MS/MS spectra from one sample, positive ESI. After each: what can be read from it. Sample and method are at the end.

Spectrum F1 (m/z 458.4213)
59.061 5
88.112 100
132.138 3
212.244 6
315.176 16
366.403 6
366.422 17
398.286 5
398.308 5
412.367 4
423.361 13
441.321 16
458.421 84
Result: Low-mass fragments fit 88.112 C5H14N+, 59.061 C2H7N2+. Formula candidates: C27H56NO4+ (32% of fragment height). Retention 3.4 min.

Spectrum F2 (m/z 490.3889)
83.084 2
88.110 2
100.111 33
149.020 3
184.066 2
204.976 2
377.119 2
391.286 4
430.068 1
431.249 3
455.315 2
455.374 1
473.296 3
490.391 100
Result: The ion is C30H52NO4+. A better scan would help confirm this. Retention 3.5 min.

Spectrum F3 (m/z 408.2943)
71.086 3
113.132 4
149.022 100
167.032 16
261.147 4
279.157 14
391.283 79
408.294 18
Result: Ion formula probably C24H42NO2S+. A better scan would help confirm this. Some main peaks are unassigned, so the spectrum may be mixed. Retention 3.5 min.

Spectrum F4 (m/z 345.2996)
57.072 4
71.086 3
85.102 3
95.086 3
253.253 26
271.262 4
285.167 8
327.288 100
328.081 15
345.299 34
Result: Tentatively the lipid MG 17:0 (C20H40O4, [M+H]+). Retention 3.3 min.
Assigned peaks: m/z 345.299 C20H41O4+ (precursor); m/z 327.288 C20H39O3+ (H2O lost); m/z 271.262 C17H35O2+ (C3H6O2 lost); m/z 253.253 C17H33O+ (C3H8O3 lost)

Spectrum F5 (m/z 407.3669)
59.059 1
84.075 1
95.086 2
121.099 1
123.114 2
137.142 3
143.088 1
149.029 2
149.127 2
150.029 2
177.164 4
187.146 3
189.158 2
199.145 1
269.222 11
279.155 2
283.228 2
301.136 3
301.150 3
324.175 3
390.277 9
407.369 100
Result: Ion formula probably C30H47+. This spectrum alone may not be enough to confirm it. Retention 3.6 min.

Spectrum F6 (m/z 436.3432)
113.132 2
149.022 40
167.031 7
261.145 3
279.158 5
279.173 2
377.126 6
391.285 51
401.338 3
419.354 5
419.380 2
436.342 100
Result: Ion formula probably C26H46NO4+. This spectrum alone may not be enough to confirm it. Retention 3.5 min.

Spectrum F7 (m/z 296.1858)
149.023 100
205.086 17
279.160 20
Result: [M+NH4]+ of C16H22O4; probably Dibutyl phthalate, CCCCOC(=O)c1ccccc1C(=O)OCCCC or a near isomer. Class: Benzene and substituted derivatives. Retention 3.2 min.
Assigned peaks: m/z 279.160 C16H23O4+ (NH3 lost); m/z 149.023 C8H5O3+
Ranked candidates for C16H22O4 [M+NH4]+: Dibutyl phthalate, CCCCOC(=O)c1ccccc1C(=O)OCCCC 45%; Diisobutyl phthalate, CC(C)COC(=O)c1ccccc1C(=O)OCC(C)C 3%; none of these 52%

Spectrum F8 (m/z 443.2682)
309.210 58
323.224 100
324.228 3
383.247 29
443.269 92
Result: Mass differences fit C2H4O2 to 383.247. Formula candidates: C21H39N4O4S+ (100% of fragment height). Retention 3.2 min.

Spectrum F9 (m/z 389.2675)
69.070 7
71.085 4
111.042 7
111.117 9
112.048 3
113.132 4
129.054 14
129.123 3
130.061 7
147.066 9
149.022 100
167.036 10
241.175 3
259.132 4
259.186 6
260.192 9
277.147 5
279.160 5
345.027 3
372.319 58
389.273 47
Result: [M+H]+ of C24H36O4; a weak lead is 2-O-(2-cyclohexylethyl) 1-O-octyl benzene-1,2-dicarboxylate, CCCCCCCCOC(=O)c1ccccc1C(=O)OCCC1CCCCC1 or something close to it. Class: Benzene and substituted derivatives. Retention 3.6 min.
Assigned peaks: m/z 279.160 C16H23O4+; m/z 149.022 C8H5O3+; m/z 147.066 C6H11O4+; m/z 129.054 C6H9O3+; m/z 111.117 C8H15+; m/z 69.070 C5H9+
Ranked candidates for C24H36O4 [M+H]+: 2-O-(2-cyclohexylethyl) 1-O-octyl benzene-1,2-dicarboxylate, CCCCCCCCOC(=O)c1ccccc1C(=O)OCCC1CCCCC1 14%; 2-[(E)-hexadec-7-enoxy]carbonylbenzoic acid, CCCCCCCCC=CCCCCCCOC(=O)c1ccccc1C(=O)O 11%; none of these 75%

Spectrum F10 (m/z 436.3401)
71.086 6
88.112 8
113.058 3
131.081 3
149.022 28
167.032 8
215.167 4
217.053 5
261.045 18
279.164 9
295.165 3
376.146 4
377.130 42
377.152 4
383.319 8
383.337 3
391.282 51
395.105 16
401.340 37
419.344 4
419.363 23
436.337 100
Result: Mass differences fit C2H7N to 391.282. Low-mass fragments fit 131.081 C5H11N2O2+, 88.112 C5H14N+, 71.086 C5H11+. Retention 3.1 min.

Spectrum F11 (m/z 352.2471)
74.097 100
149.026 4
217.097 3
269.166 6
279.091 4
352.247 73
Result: Ion formula probably C20H34NO4+. A better scan would help confirm this. Retention 3.1 min.
Assigned peaks: m/z 352.247 C20H34NO4+ (precursor); m/z 74.097 C4H12N+

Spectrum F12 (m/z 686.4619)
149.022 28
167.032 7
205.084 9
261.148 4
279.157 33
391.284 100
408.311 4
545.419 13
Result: Ion formula probably C40H64NO8+. This ion alone may not settle the call. Retention 3.6 min.
Assigned peaks: m/z 545.419 C34H57O5+; m/z 408.311 C24H42NO4+; m/z 391.284 C24H39O4+; m/z 279.157 C16H23O4+

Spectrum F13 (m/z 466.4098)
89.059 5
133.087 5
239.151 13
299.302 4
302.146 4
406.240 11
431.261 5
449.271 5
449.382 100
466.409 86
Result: Mass differences fit NH3 to 449.382. Low-mass fragments fit 89.059 C4H9O2+. Retention 3.1 min.

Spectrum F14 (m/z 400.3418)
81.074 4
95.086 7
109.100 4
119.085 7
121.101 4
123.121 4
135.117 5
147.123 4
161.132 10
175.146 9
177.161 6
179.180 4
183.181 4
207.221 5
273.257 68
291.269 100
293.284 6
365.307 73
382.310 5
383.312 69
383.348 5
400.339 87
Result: Ion C23H46NO4+, likely [M+NH4]+ of C23H42O4; structure open. Retention 3.2 min.
Assigned peaks: m/z 400.339 C23H46NO4+ (precursor); m/z 365.307 C23H41O3+ (H2O + NH3 lost); m/z 293.284 C20H37O+; m/z 291.269 C20H35O+; m/z 273.257 C20H33+; m/z 179.180 C13H23+; m/z 161.132 C12H17+; m/z 135.117 C10H15+; m/z 119.085 C9H11+; m/z 95.086 C7H11+

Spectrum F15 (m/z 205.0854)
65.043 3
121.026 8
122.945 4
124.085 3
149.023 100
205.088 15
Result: [M+H-H2O]+ of C12H14O4; probably Monobutyl phthalate, CCCCOC(=O)c1ccccc1C(=O)O or a near isomer. Class: Benzene and substituted derivatives. Retention 3.4 min.
Assigned peaks: m/z 205.088 C12H13O3+ (precursor); m/z 149.023 C8H5O3+ (C4H8 lost)
Ranked candidates for C12H14O4 [M+H-H2O]+: Monobutyl phthalate, CCCCOC(=O)c1ccccc1C(=O)O 39%; none of these 61%

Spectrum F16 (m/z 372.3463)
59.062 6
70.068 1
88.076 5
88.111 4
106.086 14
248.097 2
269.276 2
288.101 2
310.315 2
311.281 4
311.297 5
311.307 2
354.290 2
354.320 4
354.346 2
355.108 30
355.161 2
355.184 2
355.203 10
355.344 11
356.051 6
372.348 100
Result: Ion formula probably C22H46NO3+. A better scan would help confirm this. Retention 3.1 min.

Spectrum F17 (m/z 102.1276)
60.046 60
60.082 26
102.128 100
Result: Ion formula probably C6H16N+. Retention 3.1 min.

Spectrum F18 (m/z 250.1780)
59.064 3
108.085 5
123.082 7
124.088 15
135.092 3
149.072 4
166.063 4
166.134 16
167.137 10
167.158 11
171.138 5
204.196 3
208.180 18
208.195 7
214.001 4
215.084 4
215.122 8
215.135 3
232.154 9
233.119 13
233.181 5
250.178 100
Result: The ion is C13H25NNaO2+. This ion alone may not settle the call. Retention 3.3 min.

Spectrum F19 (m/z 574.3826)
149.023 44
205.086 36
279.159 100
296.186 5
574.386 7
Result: Ion C28H58NNaO7P+, likely [M+Na]+ of C28H58NO7P; structure open. A better scan would help confirm this. Retention 3.3 min.
Assigned peaks: m/z 574.386 C28H58NNaO7P+ (precursor); m/z 296.186 C16H26NO4+; m/z 279.159 C16H23O4+; m/z 205.086 C12H13O3+; m/z 149.023 C8H5O3+

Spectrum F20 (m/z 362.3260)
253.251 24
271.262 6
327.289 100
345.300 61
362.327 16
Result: Likely the lipid MG 17:0 (C20H40O4, [M+NH4]+). Retention 3.2 min.
Assigned peaks: m/z 362.327 C20H44NO4+ (precursor); m/z 345.300 C20H41O4+ (NH3 lost); m/z 327.289 C20H39O3+ (H2O + NH3 lost); m/z 271.262 C17H35O2+ (C3H9NO2 lost); m/z 253.251 C17H33O+

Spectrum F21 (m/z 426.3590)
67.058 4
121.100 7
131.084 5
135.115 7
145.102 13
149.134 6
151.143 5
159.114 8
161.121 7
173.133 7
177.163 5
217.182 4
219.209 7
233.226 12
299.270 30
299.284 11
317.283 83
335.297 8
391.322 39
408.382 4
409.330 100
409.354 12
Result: Ion C25H48NO4+, likely [M+NH4]+ of C25H44O4; structure open. Class: Glycerolipids. Retention 3.5 min.
Assigned peaks: m/z 409.330 C25H45O4+ (NH3 lost); m/z 391.322 C25H43O3+ (H2O + NH3 lost); m/z 317.283 C22H37O+; m/z 233.226 C17H29+; m/z 177.163 C13H21+; m/z 173.133 C13H17+; m/z 145.102 C11H13+; m/z 121.100 C9H13+

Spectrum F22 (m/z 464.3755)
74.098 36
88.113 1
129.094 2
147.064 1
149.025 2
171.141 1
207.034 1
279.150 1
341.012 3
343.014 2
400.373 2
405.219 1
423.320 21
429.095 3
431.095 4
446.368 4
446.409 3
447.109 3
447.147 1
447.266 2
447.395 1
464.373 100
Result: Ion formula probably C28H50NO4+. A better scan would help confirm this. Retention 3.5 min.

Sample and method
Species: Homo sapiens
Medium: delipidated serum DMEM
Treatment: oleic acid 200 uM
Strain: HuH-7 Lok
Time: 24 h
Material: cultured hepatoma cells
Genotype: GCKR P446L overexpression
Method: positive mode QTOF lipidomics
Project: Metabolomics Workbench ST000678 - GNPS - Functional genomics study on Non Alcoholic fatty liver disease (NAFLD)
